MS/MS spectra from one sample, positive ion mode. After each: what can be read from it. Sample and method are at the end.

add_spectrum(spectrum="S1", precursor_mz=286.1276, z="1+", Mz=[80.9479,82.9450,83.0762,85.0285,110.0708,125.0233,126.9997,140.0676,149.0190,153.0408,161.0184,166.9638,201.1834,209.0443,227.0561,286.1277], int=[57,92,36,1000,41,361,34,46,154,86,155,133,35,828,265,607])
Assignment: Fragments with one fitting formula: 125.0233 C6H5O3+, 85.0285 C4H5O2+. Ranked ion formulas (unconfirmed): C13H20NO6+, score 0.32. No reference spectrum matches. Eluted at 0.5 min.

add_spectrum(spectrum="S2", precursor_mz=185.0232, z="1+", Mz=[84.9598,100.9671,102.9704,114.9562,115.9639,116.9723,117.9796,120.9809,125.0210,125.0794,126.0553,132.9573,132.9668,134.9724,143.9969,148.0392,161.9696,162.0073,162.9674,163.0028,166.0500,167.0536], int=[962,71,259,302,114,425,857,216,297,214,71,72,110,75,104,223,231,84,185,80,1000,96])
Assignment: Reads as inorganic or metal-containing ion. Estimated probability 0.65. Eluted at 0.5 min.

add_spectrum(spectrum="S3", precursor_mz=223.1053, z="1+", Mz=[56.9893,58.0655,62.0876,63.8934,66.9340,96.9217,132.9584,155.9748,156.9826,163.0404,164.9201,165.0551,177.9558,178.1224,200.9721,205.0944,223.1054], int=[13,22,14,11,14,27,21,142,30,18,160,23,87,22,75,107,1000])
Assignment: Neutral losses: H2O to 205.0944. Fragments with one fitting formula: 58.0655 C3H8N+. No formula scored well. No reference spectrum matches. Eluted at 0.5 min.

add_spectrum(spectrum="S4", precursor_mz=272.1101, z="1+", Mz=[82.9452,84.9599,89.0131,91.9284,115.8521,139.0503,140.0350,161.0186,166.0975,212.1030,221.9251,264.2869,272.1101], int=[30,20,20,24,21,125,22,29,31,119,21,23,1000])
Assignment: Fragments with one fitting formula: 166.0975 C8H12N3O+, 139.0503 C6H7N2O2+. No formula scored well. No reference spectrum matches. Eluted at 0.5 min.

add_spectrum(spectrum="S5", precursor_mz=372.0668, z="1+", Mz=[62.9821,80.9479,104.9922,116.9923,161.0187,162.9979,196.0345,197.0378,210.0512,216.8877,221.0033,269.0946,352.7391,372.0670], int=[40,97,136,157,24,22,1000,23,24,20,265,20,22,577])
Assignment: Neutral losses: C6H8O6 to 196.0345. Ranked ion formulas (unconfirmed): C15H19NO6PS+, score 0.10. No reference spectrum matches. Eluted at 0.5 min.

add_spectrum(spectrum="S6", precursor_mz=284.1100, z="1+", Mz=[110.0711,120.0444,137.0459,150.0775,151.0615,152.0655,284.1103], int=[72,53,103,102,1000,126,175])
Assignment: Best ion formula, uncertain: C11H19NNaO6+. This ion alone may not settle the call. Eluted at 0.5 min.

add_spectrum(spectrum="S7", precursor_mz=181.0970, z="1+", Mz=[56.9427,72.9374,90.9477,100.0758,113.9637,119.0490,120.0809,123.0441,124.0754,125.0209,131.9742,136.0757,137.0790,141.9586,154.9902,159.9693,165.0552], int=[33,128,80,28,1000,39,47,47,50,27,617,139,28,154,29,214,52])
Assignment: Best ion formula, uncertain: C9H13N2O2+. This ion alone may not settle the call. Some main peaks are unassigned, so the spectrum may be mixed. Eluted at 0.5 min.

add_spectrum(spectrum="S8", precursor_mz=199.1074, z="1+", Mz=[61.0289,74.0967,100.0758,109.0760,121.0759,125.0028,128.9509,133.0760,135.0917,137.0709,145.0760,146.9613,151.0873,153.1028,163.0866,164.0898,169.0788,171.0876,181.0972,181.1153,182.1001,199.1083], int=[38,301,230,105,535,29,36,53,455,101,35,42,48,33,1000,42,41,37,651,300,31,589], annotation=["","C4H12N+ (C5H3NO3 lost)","C5H10NO+ (C4H5NO2 lost)","C6H9N2+ (C3H6O3 lost)","C7H9N2+ (C2H6O3 lost)","","","C8H9N2+ (CH6O3 lost)","C8H11N2+ (CH2O2 + H2O lost)","C7H9N2O+ (C2H6O2 lost)","","","C8H11N2O+ (CH4O2 lost)","","C9H11N2O+ (2 H2O lost)","","","","C9H13N2O2+ (H2O lost)","","","C9H15N2O3+ precursor"])
Assignment: Tentatively 2-Methyl-3-(2',3',4'-trihydroxybutyl)pyrazine, Cc1nccnc1CC(O)C(O)CO (C9H14N2O3, [M+H]+). Estimated probability 0.54. Eluted at 0.5 min.
Candidates for C9H14N2O3 [M+H]+, with the chance of each: 2-Methyl-3-(2',3',4'-trihydroxybutyl)pyrazine, Cc1nccnc1CC(O)C(O)CO 0.54; 4-(6-methylpyrazin-2-yl)butane-1,2,3-triol, Cc1cncc(CC(O)C(O)CO)n1 0.09; other 0.37

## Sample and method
Organism: Homo sapiens
Acquired on: Q Exactive
Study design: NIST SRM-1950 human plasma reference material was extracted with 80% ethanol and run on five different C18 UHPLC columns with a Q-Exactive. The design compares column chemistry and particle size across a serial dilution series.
Method: Kinetex 2.6 um C18
Dose: dilution factor 1
Extract: 80% ethanol
Material: serum (NIST SRM 1950)
Data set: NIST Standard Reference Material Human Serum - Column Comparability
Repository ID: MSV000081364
